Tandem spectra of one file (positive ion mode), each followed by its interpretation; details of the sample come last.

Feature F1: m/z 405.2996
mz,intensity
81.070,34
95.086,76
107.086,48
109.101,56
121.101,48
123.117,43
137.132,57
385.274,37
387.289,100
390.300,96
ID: Neutral losses: H2O to 387.289. Main product ions: 387.289 C25H39O3+, 109.101 C8H13+, 95.086 C7H11+. C25H41O4+; most likely C25H40O4 as [M+H]+. No structure assigned. Class: Prenol lipids. Observed at 736 s.

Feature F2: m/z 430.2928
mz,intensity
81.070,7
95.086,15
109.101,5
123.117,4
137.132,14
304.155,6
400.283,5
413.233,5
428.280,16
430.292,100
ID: Neutral losses: CH2O to 400.283. Fragment formulas: 109.101 C8H13+, 95.086 C7H11+, 81.070 C6H9+. Tentative composition C24H41NNaO4+. Observed at 731 s.

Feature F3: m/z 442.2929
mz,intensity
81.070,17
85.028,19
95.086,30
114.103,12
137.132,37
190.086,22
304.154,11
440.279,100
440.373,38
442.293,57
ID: Tentative composition C25H41NNaO4+. This ion alone may not settle the call. Observed at 744 s.

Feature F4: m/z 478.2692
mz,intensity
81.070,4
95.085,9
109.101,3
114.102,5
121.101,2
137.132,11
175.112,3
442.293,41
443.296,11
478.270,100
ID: Neutral losses: HCl to 442.293. Fragments: 442.293 C25H41NNaO4+, 95.085 C7H11+, 81.070 C6H9+. C25H42ClNNaO4+; most likely C25H42ClNO4 as [M+Na]+. No structure assigned. Observed at 737 s.

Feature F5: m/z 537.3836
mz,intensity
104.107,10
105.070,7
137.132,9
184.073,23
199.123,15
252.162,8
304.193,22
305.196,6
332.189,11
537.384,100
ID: Fragments with one fitting formula: 105.070 C8H9+, 104.107 C5H14NO+. Possible markers: 104.107 (choline). No confident formula. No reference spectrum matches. Observed at 747 s.

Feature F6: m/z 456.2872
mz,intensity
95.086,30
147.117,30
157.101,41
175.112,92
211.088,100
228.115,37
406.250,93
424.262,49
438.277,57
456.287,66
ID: Neutral losses: H2O to 438.277, CH4O to 424.262. Tentative composition C25H43ClNO4+. Observed at 734 s.

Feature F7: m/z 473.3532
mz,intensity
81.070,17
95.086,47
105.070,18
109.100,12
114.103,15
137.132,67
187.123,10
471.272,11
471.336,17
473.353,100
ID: Fragments with one fitting formula: 105.070 C8H9+, 95.086 C7H11+, 81.070 C6H9+. Ranked ion formulas (unconfirmed): C32H45N2O+ (score 0.24, explains 91%). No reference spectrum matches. Observed at 749 s.

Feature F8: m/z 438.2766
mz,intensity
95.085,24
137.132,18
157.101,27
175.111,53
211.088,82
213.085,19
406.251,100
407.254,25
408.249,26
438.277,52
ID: Neutral losses: CH4O to 406.251. Fragments: 406.251 C24H37ClNO2+, 211.088 C12H16ClO+, 175.111 C12H15O+, 157.101 C12H13+, 95.085 C7H11+. C25H41ClNO3+; most likely C25H40ClNO3 as [M+H]+. No structure assigned. Class: Prenol lipids. Observed at 733 s.

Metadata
Sample origin: Dictyonella (sponge)
Material: frozen sponge tissue
Extract: dichloromethane-methanol (1:1)
Setting: Solomon Islands
Method: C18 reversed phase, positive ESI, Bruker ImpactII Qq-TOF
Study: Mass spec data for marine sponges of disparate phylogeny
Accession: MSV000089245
